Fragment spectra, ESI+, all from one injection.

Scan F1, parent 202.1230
174.092	45	C11H12NO+ loss of C2H4
175.095	4
202.123	100	C13H16NO+ (precursor)
Result: Tentatively 6-ethoxy-2,4-dimethylquinoline, CCOc1ccc2nc(C)cc(C)c2c1 (C13H15NO, [M+H]+). (p = 0.66). Elutes at 4.9 min.
Possible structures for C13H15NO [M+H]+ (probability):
- 6-ethoxy-2,4-dimethylquinoline, CCOc1ccc2nc(C)cc(C)c2c1 (0.66)
- not listed (0.34)

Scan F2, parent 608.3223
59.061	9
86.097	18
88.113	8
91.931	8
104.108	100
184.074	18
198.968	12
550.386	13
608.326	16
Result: By mass alone: 104.108 C5H14NO+, 88.113 C5H14N+, 86.097 C5H12N+, 59.061 C2H7N2+. Often a marker: 104.108 (choline); isomers are possible. No confident formula. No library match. Elutes at 5.1 min.

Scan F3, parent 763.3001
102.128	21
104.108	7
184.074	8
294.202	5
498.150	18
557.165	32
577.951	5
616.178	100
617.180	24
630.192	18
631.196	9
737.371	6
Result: By mass alone: 104.108 C5H14NO+, 102.128 C6H16N+. No confident formula. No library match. Elutes at 5.1 min.

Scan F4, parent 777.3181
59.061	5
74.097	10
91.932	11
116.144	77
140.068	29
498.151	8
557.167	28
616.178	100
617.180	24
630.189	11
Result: By mass alone: 116.144 C7H18N+, 74.097 C4H12N+. No confident formula. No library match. Elutes at 4.8 min.

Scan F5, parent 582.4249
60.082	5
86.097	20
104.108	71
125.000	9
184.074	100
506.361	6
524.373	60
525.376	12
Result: By mass alone: 104.108 C5H14NO+, 86.097 C5H12N+, 60.082 C3H10N+. Often a marker: 104.108 (choline); isomers are possible. No confident formula. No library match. Elutes at 4.9 min.

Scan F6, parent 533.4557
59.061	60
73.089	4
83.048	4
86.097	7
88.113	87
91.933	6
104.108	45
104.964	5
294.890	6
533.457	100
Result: The ion is C32H62NaO4+. This ion alone may not settle the call. Much of the strong signal is not assigned to this ion. Elutes at 5.1 min.

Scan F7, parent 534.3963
86.097	19	C5H12N+
88.113	13	C5H14N+
91.929	10
104.108	100	C5H14NO+
125.001	8	C2H6O4P+
184.074	16
534.393	34	C28H57NO6P+ (precursor)
Result: Likely the lipid LPC O-20:2 (C28H56NO6P, [M+H]+). (p = 0.82). Elutes at 4.9 min.

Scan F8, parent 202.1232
174.092	43	C11H12NO+ loss of C2H4
175.095	4
202.123	100	C13H16NO+ (precursor)
Result: Tentatively 6-ethoxy-2,4-dimethylquinoline, CCOc1ccc2nc(C)cc(C)c2c1 (C13H15NO, [M+H]+). (p = 0.66). Elutes at 5.2 min.
Possible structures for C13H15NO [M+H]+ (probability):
- 6-ethoxy-2,4-dimethylquinoline, CCOc1ccc2nc(C)cc(C)c2c1 (0.66)
- not listed (0.34)

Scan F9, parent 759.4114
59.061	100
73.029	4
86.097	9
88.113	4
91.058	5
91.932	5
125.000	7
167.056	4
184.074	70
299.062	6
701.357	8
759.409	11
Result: By mass alone: 86.097 C5H12N+, 59.061 C2H7N2+. No confident formula. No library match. Elutes at 5.0 min.

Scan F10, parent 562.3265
86.097	21	C5H12N+
91.932	6
104.108	100	C5H14NO+
503.254	24	C23H45KO7P+ loss of C3H9N
562.328	49	C26H54KNO7P+ (precursor)
Result: Tentatively the lipid LPC 18:0 (C26H54NO7P, [M+K]+). (p = 0.56). Elutes at 4.9 min.

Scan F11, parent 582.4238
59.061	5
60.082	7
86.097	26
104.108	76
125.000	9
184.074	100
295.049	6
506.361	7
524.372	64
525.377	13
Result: By mass alone: 104.108 C5H14NO+, 86.097 C5H12N+, 60.082 C3H10N+, 59.061 C2H7N2+. Often a marker: 104.108 (choline); isomers are possible. No confident formula. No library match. Elutes at 5.2 min.

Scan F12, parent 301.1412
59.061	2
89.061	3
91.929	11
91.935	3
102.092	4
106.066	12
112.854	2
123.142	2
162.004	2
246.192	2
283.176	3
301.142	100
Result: By mass alone: 106.066 C7H8N+, 89.061 C4H9O2+, 59.061 C2H7N2+. Often a marker: 89.061 (polyethylene glycol unit); isomers are possible. No confident formula. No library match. Elutes at 5.2 min.

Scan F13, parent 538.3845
59.061	12
60.082	7	C3H10N+
73.029	6	C3H5O2+
86.097	23	C5H12N+
89.060	4
91.929	5
104.108	11	C5H14NO+
139.016	31	C3H8O4P+
198.090	100	C6H17NO4P+
199.093	6
538.387	28	C27H57NO7P+ (precursor)
Result: Likely formula C27H56NO7P ([M+H]+, ion C27H57NO7P+). Likely class: Glycerophospholipids. (p = 0.86). Elutes at 4.9 min.
Possible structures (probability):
- CCCCCCCCCCCCCCCCOCC(COP(=O)(OC)OCC[N+](C)(C)C)OC(C)=O as [M]+ (0.12)
- CCCCCCCCCCCCCCCCCC(=O)OCC(O)COP(=O)([O-])OCCC[N+](C)(C)C as [M+H]+ (0.05)
- CCCCCCCCCCCCCCCCCC(=O)OCC(COP(=O)(O)OCC[N+](C)(C)C)OC as [M+H]+ (0.03)
- not listed (0.80)

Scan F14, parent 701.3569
57.071	13	C4H9+
71.050	13	C4H7O+
83.050	49	C5H7O+
91.929	24
127.016	100	C2H8O4P+
181.026	22	C5H10O5P+
184.074	13
189.032	19	C7H10O4P+
227.068	56	C7H16O6P+
251.047	41
307.111	22
363.172	20
369.182	15
401.210	12	C20H34O6P+
575.353	23
669.333	20	C34H55O9P2+ loss of CH4O
670.332	16
701.357	39	C35H59O10P2+ (precursor)
Result: Likely formula C35H58O10P2 ([M+H]+, ion C35H59O10P2+). (p = 0.80). Elutes at 4.9 min.
Possible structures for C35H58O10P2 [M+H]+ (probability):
- COP(=O)(OC)OCC(CO)(CO)COP(=O)(Oc1ccc(C(C)(C)C)cc1C(C)(C)C)Oc1ccc(C(C)(C)C)cc1C(C)(C)C (in silico) (0.20)
- not listed (0.80)

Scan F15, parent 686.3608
57.071	11	C4H9+
73.048	9
83.050	55	C5H7O+
91.058	13
91.930	9
147.118	11	C11H15+
175.016	10	C6H8O4P+
181.027	63	C5H10O5P+
189.032	20	C7H10O4P+
195.042	34	C6H12O5P+
227.047	13	C10H12O4P+
283.111	9
313.121	38	C15H22O5P+
369.183	49	C19H30O5P+
557.208	26	C26H39O9P2+
613.271	41	C30H47O9P2+ loss of C4H11N
669.333	100	C34H55O9P2+ loss of NH3
670.338	28
Result: Likely formula C34H54O9P2 ([M+NH4]+, ion C34H58NO9P2+). (p = 0.78). Elutes at 5.0 min.

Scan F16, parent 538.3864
57.071	4	C4H9+
59.061	8
60.082	9	C3H10N+
71.086	5	C5H11+
86.097	43	C5H12N+
104.108	39	C5H14NO+
139.016	31	C3H8O4P+
184.074	10
198.090	100	C6H17NO4P+
199.093	4
341.306	7	C21H41O3+
538.388	69	C27H57NO7P+ (precursor)
Result: Likely formula C27H56NO7P ([M+H]+, ion C27H57NO7P+). (p = 0.86). Elutes at 5.1 min.
Possible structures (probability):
- CCCCCCCCCCCCCCCCOCC(COP(=O)(OC)OCC[N+](C)(C)C)OC(C)=O as [M]+ (0.12)
- CCCCCCCCCCCCCCCCCC(=O)OCC(O)COP(=O)([O-])OCCC[N+](C)(C)C as [M+H]+ (0.05)
- CCCCCCCCCCCCCCCCCC(=O)OCC(COP(=O)(O)OCC[N+](C)(C)C)OC as [M+H]+ (0.03)
- not listed (0.80)

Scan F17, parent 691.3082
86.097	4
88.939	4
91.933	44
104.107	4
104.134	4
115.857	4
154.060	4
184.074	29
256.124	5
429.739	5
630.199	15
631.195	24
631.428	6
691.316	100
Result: By mass alone: 104.107 C5H14NO+, 86.097 C5H12N+. No confident formula. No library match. Elutes at 5.0 min.

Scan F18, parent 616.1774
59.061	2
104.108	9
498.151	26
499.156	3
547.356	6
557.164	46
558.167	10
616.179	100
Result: By mass alone: 104.108 C5H14NO+, 59.061 C2H7N2+. Often a marker: 104.108 (choline); isomers are possible. No confident formula. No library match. Elutes at 5.1 min.

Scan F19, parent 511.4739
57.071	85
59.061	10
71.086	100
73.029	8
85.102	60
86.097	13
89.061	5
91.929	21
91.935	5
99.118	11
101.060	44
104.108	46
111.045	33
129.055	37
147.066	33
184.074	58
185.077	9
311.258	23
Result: By mass alone: 104.108 C5H14NO+, 99.118 C7H15+, 89.061 C4H9O2+, 86.097 C5H12N+, 85.102 C6H13+, 73.029 C3H5O2+, 71.086 C5H11+, 59.061 C2H7N2+, 57.071 C4H9+. Often a marker: 104.108 (choline); isomers are possible. No confident formula. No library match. Elutes at 4.9 min.

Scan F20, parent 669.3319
57.071	13	C4H9+
83.050	75	C5H7O+
129.071	7	C10H9+
147.117	14	C11H15+
175.016	9	C6H8O4P+
181.026	100	C5H10O5P+
189.032	31	C7H10O4P+
195.043	10	C6H12O5P+
227.047	24	C10H12O4P+
241.064	9	C11H14O4P+
245.094	13	C11H18O4P+
283.111	14	C14H20O4P+
313.121	57	C15H22O5P+
369.183	57	C19H30O5P+
557.208	20	C26H39O9P2+
613.271	46	C30H47O9P2+ loss of C4H8
614.275	10
669.333	89	C34H55O9P2+ (precursor)
Result: Likely formula C34H54O9P2 ([M+H]+, ion C34H55O9P2+). (p = 0.84). Elutes at 5.0 min.
Possible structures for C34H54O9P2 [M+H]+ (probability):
- COP(=O)(OCC1(CO)COP(=O)(Oc2ccc(C(C)(C)C)cc2C(C)(C)C)OC1)Oc1ccc(C(C)(C)C)cc1C(C)(C)C (in silico) (0.19)
- not listed (0.81)

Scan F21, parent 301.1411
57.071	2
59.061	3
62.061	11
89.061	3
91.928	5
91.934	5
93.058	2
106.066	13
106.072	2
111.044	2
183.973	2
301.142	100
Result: By mass alone: 106.066 C7H8N+, 89.061 C4H9O2+, 62.061 C2H8NO+, 59.061 C2H7N2+, 57.071 C4H9+. Often a marker: 89.061 (polyethylene glycol unit); isomers are possible. No confident formula. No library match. Elutes at 4.8 min.

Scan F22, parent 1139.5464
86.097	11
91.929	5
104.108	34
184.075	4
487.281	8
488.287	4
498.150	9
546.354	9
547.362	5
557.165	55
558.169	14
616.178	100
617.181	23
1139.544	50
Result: By mass alone: 104.108 C5H14NO+, 86.097 C5H12N+. Often a marker: 104.108 (choline); isomers are possible. No confident formula. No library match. Elutes at 5.0 min.

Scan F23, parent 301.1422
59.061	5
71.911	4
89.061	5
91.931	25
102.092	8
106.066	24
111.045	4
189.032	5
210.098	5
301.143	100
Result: By mass alone: 106.066 C7H8N+, 89.061 C4H9O2+, 59.061 C2H7N2+. Often a marker: 89.061 (polyethylene glycol unit); isomers are possible. No confident formula. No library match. Elutes at 5.0 min.

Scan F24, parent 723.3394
57.071	1	C4H9+
59.061	4
71.050	1	C4H7O+
83.050	3	C5H7O+
88.113	4
91.928	2
91.934	2
177.091	1	C11H13O2+
189.032	20
241.064	2
245.094	5
323.137	5
393.182	2
401.209	3
423.192	7
517.177	1
723.341	100	C35H58NaO10P2+ (precursor)
Result: Ion formula probably C35H58NaO10P2+. This scan alone may not settle the call. (p = 0.66). Elutes at 4.8 min.
Possible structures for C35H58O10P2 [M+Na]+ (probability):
- COP(=O)(OC)OCC(CO)(CO)COP(=O)(Oc1ccc(C(C)(C)C)cc1C(C)(C)C)Oc1ccc(C(C)(C)C)cc1C(C)(C)C (in silico) (0.12)
- not listed (0.88)

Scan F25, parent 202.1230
174.092	44	C11H12NO+ loss of C2H4
175.095	3
202.123	100	C13H16NO+ (precursor)
Result: Tentatively 6-ethoxy-2,4-dimethylquinoline, CCOc1ccc2nc(C)cc(C)c2c1 (C13H15NO, [M+H]+). Likely class: Quinolines and derivatives. (p = 0.67). Elutes at 5.0 min.
Possible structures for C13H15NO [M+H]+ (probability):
- 6-ethoxy-2,4-dimethylquinoline, CCOc1ccc2nc(C)cc(C)c2c1 (0.67)
- not listed (0.33)

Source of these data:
Source: Homo sapiens
Instrument: Q-Exactive
Preparation in this study: Plasma lipid extraction; untargeted LC-MS lipidomics on Q-Exactive in positive ion mode.
Sample: material: plasma; clinical group: normal control; method: positive mode LC-MS, Q-Exactive
Dataset: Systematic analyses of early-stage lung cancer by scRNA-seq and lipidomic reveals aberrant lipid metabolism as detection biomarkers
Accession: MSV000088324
